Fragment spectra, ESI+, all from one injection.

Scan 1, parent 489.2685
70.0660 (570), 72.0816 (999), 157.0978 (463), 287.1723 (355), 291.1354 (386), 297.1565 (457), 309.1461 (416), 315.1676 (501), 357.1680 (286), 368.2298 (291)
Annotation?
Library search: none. Formula: undetermined. Small ions: 157.0978 C7H13N2O2+, 70.0660 C4H8N+. Possible markers: 70.0660 (proline immonium). It comes off at 354 s.

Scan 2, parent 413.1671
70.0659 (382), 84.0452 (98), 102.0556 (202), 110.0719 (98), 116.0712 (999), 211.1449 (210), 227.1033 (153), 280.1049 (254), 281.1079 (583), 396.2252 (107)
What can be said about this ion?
Ion formula probably C17H25N4O8+. A better scan would help confirm this. It comes off at 353 s.
Fragment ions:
70.0659: C4H8N+
84.0452: C4H6NO+
102.0556: C4H8NO2+
110.0719: C5H8N3+
116.0712: C5H10NO2+
211.1449: C11H19N2O2+
227.1033: C10H15N2O4+

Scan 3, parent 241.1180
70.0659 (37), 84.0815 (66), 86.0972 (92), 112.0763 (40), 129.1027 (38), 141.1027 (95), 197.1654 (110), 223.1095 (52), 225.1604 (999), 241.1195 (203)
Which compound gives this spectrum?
Ion formula probably C11H17N2O4+. Some main peaks are unassigned, so the spectrum may be mixed. It comes off at 350 s.

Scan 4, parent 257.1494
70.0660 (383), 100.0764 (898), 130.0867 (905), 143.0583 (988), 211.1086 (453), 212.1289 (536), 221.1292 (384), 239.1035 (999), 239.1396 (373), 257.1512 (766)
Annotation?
Ion formula probably C12H21N2O4+. It comes off at 352 s.
Fragment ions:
70.0660: C4H8N+
100.0764: C5H10NO+
130.0867: C6H12NO2+
211.1086: C10H15N2O3+ (loss of C2H6O)
212.1289: C11H18NO3+ (loss of CH3NO)
221.1292: C12H17N2O2+ (loss of 2 H2O)
239.1396: C12H19N2O3+ (loss of H2O)
257.1512: precursor

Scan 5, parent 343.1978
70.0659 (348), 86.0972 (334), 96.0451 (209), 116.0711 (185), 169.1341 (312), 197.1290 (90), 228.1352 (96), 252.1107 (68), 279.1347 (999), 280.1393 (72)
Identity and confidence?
Ion formula probably C15H27N4O5+. It comes off at 352 s.
Fragment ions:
70.0659: C4H8N+
86.0972: C5H12N+
96.0451: C5H6NO+
116.0711: C5H10NO2+
169.1341: C9H17N2O+
197.1290: C10H17N2O2+
228.1352: C10H18N3O3+
279.1347: C14H19N2O4+ (loss of CH8N2O)

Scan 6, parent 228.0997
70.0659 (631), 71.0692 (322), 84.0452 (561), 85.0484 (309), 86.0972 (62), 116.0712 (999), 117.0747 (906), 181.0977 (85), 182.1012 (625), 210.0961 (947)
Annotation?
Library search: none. Formula: undetermined. Small ions: 116.0712 C5H10NO2+, 86.0972 C5H12N+, 84.0452 C4H6NO+, 70.0659 C4H8N+. Possible markers: 84.0452 (glutamate or glutamine fragment), 70.0659 (proline immonium). It comes off at 353 s.

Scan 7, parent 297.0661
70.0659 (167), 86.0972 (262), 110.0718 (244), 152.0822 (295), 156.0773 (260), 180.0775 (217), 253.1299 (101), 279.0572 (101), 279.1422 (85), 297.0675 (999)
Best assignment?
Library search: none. Formula: undetermined. Neutral losses: H2O to 279.0572. Small ions: 156.0773 C6H10N3O2+, 152.0822 C7H10N3O+, 110.0718 C5H8N3+, 86.0972 C5H12N+, 70.0659 C4H8N+. Possible markers: 110.0718 (histidine immonium), 86.0972 (leucine or isoleucine immonium), 70.0659 (proline immonium). It comes off at 352 s.

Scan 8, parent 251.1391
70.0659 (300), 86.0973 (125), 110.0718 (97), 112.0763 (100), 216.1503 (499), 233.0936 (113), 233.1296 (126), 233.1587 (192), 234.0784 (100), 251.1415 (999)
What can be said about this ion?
Ion formula probably C13H19N2O3+. It comes off at 354 s.
Fragment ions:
70.0659: C4H8N+
86.0973: C5H12N+
112.0763: C6H10NO+
233.1296: C13H17N2O2+ (loss of H2O)
251.1415: precursor

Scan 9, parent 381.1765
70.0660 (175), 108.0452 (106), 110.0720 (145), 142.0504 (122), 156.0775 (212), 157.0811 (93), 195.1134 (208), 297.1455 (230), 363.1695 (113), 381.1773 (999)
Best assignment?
Likely formula C17H24N4O6 ([M+H]+, ion C17H25N4O6+). It comes off at 352 s.
Fragment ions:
70.0660: C4H8N+
108.0452: C6H6NO+
110.0720: C5H8N3+
142.0504: C6H8NO3+
156.0775: C6H10N3O2+
195.1134: C10H15N2O2+
297.1455: C14H21N2O5+ (loss of C3H4N2O)
381.1773: precursor

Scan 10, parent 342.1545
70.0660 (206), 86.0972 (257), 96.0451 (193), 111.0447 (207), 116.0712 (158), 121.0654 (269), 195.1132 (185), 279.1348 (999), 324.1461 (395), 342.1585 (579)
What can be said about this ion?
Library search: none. Formula: undetermined. Neutral losses: H2O to 324.1461. Small ions: 121.0654 C8H9O+, 116.0712 C5H10NO2+, 111.0447 C6H7O2+, 96.0451 C5H6NO+, 86.0972 C5H12N+. Possible markers: 86.0972 (leucine or isoleucine immonium). It comes off at 352 s.

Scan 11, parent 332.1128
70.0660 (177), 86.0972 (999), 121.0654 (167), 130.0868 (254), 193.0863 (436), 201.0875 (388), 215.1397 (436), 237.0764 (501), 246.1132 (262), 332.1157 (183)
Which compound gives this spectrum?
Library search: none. Tentative formulas, best first: C17H18NO6+, score 0.78. Top candidate: [M+H]+ of C17H17NO6. Assuming C17H18NO6+: peaks explained: 246.1132 C14H16NO3+, 237.0764 C12H13O5+, 193.0863 C11H13O3+, 130.0868 C6H12NO2+, 121.0654 C8H9O+, 86.0972 C5H12N+, 70.0660 C4H8N+. Neutral losses: C3H2O3 to 246.1132. It comes off at 351 s.

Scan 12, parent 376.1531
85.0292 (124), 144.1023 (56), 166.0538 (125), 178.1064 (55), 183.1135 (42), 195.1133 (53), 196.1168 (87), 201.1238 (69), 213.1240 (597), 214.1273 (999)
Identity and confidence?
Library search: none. Tentative formulas, best first: C15H26N3O6S+, score 0.52. Top candidate: [M+H]+ of C15H25N3O6S. Assuming C15H26N3O6S+: assigned ions: 214.1273 C11H20NOS+, 213.1240 C10H17N2O3+, 201.1238 C9H17N2O3+, 196.1168 C11H18NS+, 195.1133 C10H15N2O2+, 183.1135 C9H15N2O2+, 166.0538 C5H12NO3S+, 144.1023 C7H14NO2+, 85.0292 C4H5O2+. It comes off at 353 s.

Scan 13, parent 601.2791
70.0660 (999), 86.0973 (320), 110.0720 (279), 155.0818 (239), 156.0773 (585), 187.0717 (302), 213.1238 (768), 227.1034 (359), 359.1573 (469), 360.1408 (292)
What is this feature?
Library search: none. Formula: undetermined. Small ions: 156.0773 C6H10N3O2+, 155.0818 C7H11N2O2+, 110.0720 C5H8N3+, 86.0973 C5H12N+. Possible markers: 110.0720 (histidine immonium), 86.0973 (leucine or isoleucine immonium). It comes off at 353 s.

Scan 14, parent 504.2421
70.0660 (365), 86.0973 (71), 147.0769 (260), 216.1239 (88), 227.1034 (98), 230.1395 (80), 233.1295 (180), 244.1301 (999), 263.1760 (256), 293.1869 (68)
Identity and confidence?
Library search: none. Formula: undetermined. Small ions: 147.0769 C5H11N2O3+, 86.0973 C5H12N+. It comes off at 353 s.

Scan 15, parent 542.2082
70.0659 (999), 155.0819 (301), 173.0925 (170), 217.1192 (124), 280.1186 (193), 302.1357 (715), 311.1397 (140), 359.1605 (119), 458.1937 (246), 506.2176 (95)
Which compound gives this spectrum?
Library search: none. Formula: undetermined. Small ions: 173.0925 C7H13N2O3+, 155.0819 C7H11N2O2+, 70.0659 C4H8N+. Possible markers: 70.0659 (proline immonium). It comes off at 351 s.

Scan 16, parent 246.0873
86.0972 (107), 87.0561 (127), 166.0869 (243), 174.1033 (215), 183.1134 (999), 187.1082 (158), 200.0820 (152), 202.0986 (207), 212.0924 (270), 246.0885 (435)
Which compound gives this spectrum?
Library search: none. Formula: undetermined. Neutral losses: CO2 to 202.0986, CH2O2 to 200.0820. Small ions: 174.1033 C10H12N3+, 87.0561 C3H7N2O+. It comes off at 353 s.

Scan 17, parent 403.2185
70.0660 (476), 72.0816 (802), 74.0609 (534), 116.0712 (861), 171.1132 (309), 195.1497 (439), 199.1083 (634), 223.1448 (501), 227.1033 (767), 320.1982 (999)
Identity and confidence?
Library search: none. Formula: undetermined. Small ions: 171.1132 C8H15N2O2+, 116.0712 C5H10NO2+. It comes off at 351 s.

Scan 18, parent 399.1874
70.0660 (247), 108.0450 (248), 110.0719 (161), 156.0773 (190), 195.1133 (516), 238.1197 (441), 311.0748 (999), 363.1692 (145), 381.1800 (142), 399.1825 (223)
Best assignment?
Ion formula probably C17H27N4O7+. This ion alone may not settle the call. It comes off at 352 s.
Fragment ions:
70.0660: C4H8N+
108.0450: C6H6NO+
110.0719: C5H8N3+
156.0773: C6H10N3O2+
195.1133: C10H15N2O2+
238.1197: C11H16N3O3+

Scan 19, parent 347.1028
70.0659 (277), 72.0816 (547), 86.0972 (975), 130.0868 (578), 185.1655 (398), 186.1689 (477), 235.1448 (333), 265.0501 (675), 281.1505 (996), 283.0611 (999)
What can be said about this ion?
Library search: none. Formula: undetermined. Small ions: 130.0868 C6H12NO2+, 86.0972 C5H12N+, 70.0659 C4H8N+. Possible markers: 86.0972 (leucine or isoleucine immonium), 70.0659 (proline immonium). It comes off at 351 s.

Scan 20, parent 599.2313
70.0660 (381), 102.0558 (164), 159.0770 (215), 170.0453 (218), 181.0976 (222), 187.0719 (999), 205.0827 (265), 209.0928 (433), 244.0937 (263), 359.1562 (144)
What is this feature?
Ion formula probably C33H35N4O5S+. It comes off at 354 s.
Candidates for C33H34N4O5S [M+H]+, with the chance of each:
N#Cc1ccc(OC(C(=O)Nc2nc3cc(CO)c(CO)cc3s2)c2ccc(C(=O)CCCN3CCCCC3)cc2)cc1: 20%
something else: 80%
Fragment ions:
70.0660: C4H8N+
102.0558: C4H8NO2+
159.0770: C6H11N2O3+
170.0453: C7H8NO4+
181.0976: C9H13N2O2+
187.0719: C7H11N2O4+
205.0827: C7H13N2O5+
209.0928: C10H13N2O3+
244.0937: C9H14N3O5+

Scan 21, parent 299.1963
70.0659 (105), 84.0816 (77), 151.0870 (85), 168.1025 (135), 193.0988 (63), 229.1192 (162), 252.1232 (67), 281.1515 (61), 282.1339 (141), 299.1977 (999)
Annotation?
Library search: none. Formula: undetermined. Small ions: 151.0870 C8H11N2O+, 84.0816 C5H10N+, 70.0659 C4H8N+. Possible markers: 84.0816 (lysine or pipecolate immonium), 70.0659 (proline immonium). It comes off at 352 s.

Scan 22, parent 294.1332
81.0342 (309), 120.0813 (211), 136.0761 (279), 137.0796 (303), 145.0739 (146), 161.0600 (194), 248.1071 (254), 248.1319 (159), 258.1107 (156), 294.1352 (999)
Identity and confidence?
Ion formula probably C15H20NO5+. It comes off at 352 s.
Fragment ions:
81.0342: C5H5O+
120.0813: C8H10N+
136.0761: C8H10NO+
161.0600: C10H9O2+
294.1352: precursor

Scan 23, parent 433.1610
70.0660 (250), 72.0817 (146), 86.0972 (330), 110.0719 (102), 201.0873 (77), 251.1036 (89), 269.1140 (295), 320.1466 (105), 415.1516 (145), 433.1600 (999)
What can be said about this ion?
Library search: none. Formula: undetermined. Neutral losses: H2O to 415.1516. Small ions: 110.0719 C5H8N3+, 86.0972 C5H12N+. Possible markers: 110.0719 (histidine immonium), 86.0972 (leucine or isoleucine immonium). It comes off at 353 s.

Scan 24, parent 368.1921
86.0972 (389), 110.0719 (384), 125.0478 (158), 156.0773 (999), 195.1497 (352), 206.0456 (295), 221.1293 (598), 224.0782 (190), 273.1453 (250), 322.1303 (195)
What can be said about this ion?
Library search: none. Formula: undetermined. Small ions: 156.0773 C6H10N3O2+, 110.0719 C5H8N3+, 86.0972 C5H12N+. Possible markers: 110.0719 (histidine immonium), 86.0972 (leucine or isoleucine immonium). It comes off at 351 s.

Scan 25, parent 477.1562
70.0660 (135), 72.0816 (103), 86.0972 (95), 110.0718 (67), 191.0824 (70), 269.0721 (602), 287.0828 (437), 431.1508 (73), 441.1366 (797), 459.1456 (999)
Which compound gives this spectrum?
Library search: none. Tentative formulas, best first: C18H19F2N10O4+, score 0.81; C28H21N4O4+, score 0.17. Assuming C18H19F2N10O4+: main product ions: 459.1456 C18H17F2N10O3+, 441.1366 C18H15F2N10O2+, 431.1508 C17H17F2N10O2+, 287.0828 C8H9F2N8O2+, 269.0721 C8H7F2N8O+, 191.0824 C10H11N2O2+, 110.0718 C5H8N3+, 86.0972 C5H12N+, 72.0816 C4H10N+, 70.0660 C4H8N+. Neutral losses: 2 H2O to 441.1366. It comes off at 351 s.

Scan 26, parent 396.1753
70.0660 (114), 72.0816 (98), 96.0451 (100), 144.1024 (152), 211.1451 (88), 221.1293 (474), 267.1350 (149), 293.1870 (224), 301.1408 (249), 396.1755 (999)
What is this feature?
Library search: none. Formula: undetermined. Neutral losses: C5H7NO3 to 267.1350. Small ions: 144.1024 C7H14NO2+, 96.0451 C5H6NO+, 72.0816 C4H10N+. It comes off at 353 s.

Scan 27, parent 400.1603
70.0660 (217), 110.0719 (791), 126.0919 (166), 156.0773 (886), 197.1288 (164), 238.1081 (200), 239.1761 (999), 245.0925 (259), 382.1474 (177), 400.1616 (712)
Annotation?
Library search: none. Formula: undetermined. Neutral losses: C6H10O5 to 238.1081. Small ions: 156.0773 C6H10N3O2+, 126.0919 C7H12NO+, 110.0719 C5H8N3+. Possible markers: 110.0719 (histidine immonium). It comes off at 352 s.

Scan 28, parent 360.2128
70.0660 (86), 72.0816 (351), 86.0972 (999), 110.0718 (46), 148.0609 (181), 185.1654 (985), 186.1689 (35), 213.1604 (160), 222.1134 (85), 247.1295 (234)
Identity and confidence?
[M+H]+ of C16H29N3O6; a weak lead is Ile-Val-Glu, CCC(C)C(N)C(=O)NC(C(=O)NC(CCC(=O)O)C(=O)O)C(C)C or something close to it. Likely class: Polypeptides. It comes off at 351 s.
Candidates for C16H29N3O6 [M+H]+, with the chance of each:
Leu-Val-Glu, CC(C)CC(N)C(=O)NC(C(=O)NC(CCC(=O)O)C(=O)O)C(C)C: 18%
Ile-Val-Glu, CCC(C)C(N)C(=O)NC(C(=O)NC(CCC(=O)O)C(=O)O)C(C)C: 9%
Val-Leu-Glu, CC(C)CC(NC(=O)C(N)C(C)C)C(=O)NC(CCC(=O)O)C(=O)O: 4%
something else: 69%
Fragment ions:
70.0660: C4H8N+
72.0816: C4H10N+
86.0972: C5H12N+
110.0718: C5H8N3+
148.0609: C5H10NO4+
185.1654: C10H21N2O+
213.1604: C11H21N2O2+
247.1295: C10H19N2O5+

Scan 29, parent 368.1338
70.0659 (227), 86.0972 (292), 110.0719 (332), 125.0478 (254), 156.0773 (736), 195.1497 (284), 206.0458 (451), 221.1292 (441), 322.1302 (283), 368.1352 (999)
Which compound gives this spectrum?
Ion formula probably C17H22NO8+. The call may need more than this one scan. It comes off at 353 s.
Fragment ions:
70.0659: C4H8N+
86.0972: C5H12N+
125.0478: C6H7NO2+•
206.0458: C10H8NO4+
322.1302: C16H20NO6+ (loss of CH2O2)
368.1352: precursor

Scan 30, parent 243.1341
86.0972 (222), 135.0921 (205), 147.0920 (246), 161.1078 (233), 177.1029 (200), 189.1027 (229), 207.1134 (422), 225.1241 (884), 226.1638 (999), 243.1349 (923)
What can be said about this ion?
Likely formula C11H18N2O4 ([M+H]+, ion C11H19N2O4+). It comes off at 351 s.
Fragment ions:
86.0972: C5H12N+
135.0921: C8H11N2+
147.0920: C9H11N2+ (loss of C2H8O4)
161.1078: C10H13N2+ (loss of CH6O4)
177.1029: C10H13N2O+ (loss of CH6O3)
189.1027: C11H13N2O+ (loss of 3 H2O)
207.1134: C11H15N2O2+ (loss of 2 H2O)
225.1241: C11H17N2O3+ (loss of H2O)
243.1349: precursor

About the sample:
Source given for the study: cereal vinegar sediment (food)
Mass spectrometer: Q Exactive HF-X
This injection: method: positive mode, HSS T3, Q Exactive HF-X; material: cereal vinegar sediment; extract: 80% methanol
Dataset: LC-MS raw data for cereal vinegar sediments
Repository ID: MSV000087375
